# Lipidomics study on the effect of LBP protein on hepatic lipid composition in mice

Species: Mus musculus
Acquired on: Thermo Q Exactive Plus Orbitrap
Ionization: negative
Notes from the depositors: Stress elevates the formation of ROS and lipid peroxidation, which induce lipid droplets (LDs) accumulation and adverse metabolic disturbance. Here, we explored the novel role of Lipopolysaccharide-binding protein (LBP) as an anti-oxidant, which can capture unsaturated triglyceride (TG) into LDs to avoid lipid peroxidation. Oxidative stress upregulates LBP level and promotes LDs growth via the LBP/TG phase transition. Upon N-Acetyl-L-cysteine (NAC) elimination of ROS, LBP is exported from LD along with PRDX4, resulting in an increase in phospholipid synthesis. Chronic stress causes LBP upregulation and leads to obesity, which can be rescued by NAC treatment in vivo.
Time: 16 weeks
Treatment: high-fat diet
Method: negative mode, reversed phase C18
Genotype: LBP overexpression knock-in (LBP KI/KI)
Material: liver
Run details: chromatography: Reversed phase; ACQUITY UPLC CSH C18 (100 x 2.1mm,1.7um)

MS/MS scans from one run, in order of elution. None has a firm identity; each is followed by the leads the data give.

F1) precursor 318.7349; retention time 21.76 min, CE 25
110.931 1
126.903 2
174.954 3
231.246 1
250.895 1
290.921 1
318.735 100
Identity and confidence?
Reads as inorganic or metal-containing ion. A better scan would help confirm this.

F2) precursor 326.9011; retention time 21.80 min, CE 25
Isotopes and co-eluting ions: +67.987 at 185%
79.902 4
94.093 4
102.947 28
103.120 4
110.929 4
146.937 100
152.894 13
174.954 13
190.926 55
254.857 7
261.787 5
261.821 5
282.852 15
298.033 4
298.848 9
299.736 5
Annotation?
Reads as inorganic or metal-containing ion.

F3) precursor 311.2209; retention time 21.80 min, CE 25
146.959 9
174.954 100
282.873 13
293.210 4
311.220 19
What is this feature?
Tentative composition C18H31O4-. Some main peaks are unassigned, so the spectrum may be mixed. The spectrum may be mixed.
